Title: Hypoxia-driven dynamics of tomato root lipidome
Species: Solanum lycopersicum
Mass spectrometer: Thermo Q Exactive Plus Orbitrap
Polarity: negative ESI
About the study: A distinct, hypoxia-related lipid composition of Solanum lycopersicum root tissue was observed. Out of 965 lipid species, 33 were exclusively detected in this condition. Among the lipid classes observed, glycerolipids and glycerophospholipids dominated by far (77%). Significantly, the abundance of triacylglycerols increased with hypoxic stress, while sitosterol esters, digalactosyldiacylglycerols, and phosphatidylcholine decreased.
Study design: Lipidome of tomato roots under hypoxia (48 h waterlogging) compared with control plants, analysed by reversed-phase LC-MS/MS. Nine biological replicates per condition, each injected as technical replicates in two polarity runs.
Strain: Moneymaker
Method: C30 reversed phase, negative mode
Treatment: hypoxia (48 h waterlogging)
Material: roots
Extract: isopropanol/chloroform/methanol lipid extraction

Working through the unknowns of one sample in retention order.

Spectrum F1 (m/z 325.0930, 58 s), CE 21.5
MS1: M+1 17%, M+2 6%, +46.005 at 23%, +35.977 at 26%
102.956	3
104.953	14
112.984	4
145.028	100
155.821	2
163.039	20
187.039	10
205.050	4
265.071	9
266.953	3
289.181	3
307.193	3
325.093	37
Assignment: Neutral losses: C6H10O5 to 163.039. Peaks explained: 265.071 C13H13O6-, 187.039 C11H7O3-. The ion is C15H17O8-.

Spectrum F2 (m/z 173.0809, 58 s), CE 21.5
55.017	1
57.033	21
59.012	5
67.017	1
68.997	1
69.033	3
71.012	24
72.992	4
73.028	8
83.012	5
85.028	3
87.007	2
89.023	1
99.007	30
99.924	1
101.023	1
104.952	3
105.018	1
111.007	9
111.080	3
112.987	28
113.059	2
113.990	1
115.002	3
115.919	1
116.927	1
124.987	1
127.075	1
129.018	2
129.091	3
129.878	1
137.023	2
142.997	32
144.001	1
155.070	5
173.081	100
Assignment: Likely inorganic or metal-containing ion. A better scan would help confirm this. Confidence 0.78. The spectrum may be mixed.

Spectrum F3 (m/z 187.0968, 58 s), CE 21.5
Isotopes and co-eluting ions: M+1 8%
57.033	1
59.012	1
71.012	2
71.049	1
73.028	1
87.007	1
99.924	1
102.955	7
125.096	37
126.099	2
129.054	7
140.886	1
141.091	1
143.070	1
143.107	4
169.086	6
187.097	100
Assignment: Neutral losses: H2O to 169.086, CO2 to 143.107. Likely formula C9H16O4 ([M-H]-, ion C9H15O4-).

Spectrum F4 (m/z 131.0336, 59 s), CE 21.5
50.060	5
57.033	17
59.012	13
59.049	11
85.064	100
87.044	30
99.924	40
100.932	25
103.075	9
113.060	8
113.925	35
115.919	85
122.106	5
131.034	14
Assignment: Not annotated. The spectrum may be mixed.

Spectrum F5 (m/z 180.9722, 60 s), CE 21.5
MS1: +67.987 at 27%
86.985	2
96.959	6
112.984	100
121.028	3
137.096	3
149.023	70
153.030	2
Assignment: Likely inorganic or metal-containing ion. A better scan would help confirm this. Confidence 0.78.

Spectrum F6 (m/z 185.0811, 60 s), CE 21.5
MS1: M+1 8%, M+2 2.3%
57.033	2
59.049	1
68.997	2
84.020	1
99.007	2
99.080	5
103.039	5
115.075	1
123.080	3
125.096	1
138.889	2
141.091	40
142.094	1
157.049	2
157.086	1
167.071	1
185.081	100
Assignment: Neutral losses: CO2 to 141.091, C3H2O3 to 99.080. Likely formula C9H14O4 ([M-H]-, ion C9H13O4-).

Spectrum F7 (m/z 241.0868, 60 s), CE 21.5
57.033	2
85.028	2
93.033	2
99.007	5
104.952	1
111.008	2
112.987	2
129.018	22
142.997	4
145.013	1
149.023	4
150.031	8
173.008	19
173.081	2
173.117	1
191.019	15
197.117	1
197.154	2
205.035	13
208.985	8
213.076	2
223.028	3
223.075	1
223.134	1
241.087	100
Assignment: The ion is C15H13O3-. May be an in-source fragment. The spectrum may be mixed.

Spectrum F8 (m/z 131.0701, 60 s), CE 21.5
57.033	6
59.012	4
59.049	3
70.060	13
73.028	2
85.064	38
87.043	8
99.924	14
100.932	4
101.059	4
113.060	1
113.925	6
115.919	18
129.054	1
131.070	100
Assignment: Neutral losses: CH2O2 to 85.064. The spectrum may be mixed.

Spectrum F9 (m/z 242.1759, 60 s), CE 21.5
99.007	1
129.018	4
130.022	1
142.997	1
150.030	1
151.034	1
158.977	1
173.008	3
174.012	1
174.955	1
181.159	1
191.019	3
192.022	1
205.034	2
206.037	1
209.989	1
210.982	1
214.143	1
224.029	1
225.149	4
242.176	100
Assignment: Neutral losses: NH3 to 225.149. Best ion formula, uncertain: C13H24NO3-. A better scan would help confirm this. The spectrum may be mixed.

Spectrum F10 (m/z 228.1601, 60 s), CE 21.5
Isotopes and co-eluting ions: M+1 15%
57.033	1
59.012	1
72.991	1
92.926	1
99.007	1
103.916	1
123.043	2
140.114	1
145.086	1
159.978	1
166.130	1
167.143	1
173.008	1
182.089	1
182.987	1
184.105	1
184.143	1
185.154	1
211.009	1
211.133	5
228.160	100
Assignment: Neutral losses: NH3 to 211.133, HNCO to 185.154.

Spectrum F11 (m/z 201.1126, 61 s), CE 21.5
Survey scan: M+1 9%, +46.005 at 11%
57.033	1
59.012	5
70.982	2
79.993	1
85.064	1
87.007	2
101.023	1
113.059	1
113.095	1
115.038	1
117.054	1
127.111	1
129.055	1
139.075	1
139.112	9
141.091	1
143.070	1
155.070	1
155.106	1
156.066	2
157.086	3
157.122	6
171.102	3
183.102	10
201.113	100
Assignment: Neutral losses: H2O to 183.102, CH2O to 171.102, CO2 to 157.122, CH2O2 to 155.106. Fragment formulas: 183.102 C10H15O3-, 157.122 C9H17O2-, 157.086 C8H13O3-. The ion is C10H17O4-.

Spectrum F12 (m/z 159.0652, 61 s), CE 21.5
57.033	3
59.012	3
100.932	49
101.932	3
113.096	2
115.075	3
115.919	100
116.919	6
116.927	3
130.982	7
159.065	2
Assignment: Likely inorganic or metal-containing ion. Confidence 0.80. The spectrum may be mixed.

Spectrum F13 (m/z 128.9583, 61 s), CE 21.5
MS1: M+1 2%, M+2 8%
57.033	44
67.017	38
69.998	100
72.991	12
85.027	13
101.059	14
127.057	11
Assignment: Likely inorganic or metal-containing ion. A better scan would help confirm this. Confidence 0.78.

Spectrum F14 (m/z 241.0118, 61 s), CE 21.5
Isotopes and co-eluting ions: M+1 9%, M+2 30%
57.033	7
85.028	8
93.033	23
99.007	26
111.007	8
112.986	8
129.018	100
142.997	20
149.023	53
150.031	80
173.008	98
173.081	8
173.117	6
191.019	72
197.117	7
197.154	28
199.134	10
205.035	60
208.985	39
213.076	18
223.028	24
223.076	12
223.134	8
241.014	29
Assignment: Neutral losses: CH4O to 208.985, HCl to 205.035.

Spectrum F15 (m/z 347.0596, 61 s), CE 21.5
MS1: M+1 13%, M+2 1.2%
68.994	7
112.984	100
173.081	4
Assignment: Best ion formula, uncertain: C11H14F3O9-. This ion alone may not settle the call.

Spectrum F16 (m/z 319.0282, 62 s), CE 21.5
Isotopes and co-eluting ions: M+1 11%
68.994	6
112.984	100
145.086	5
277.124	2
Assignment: Best ion formula, uncertain: C9H12NaO11-. This ion alone may not settle the call.
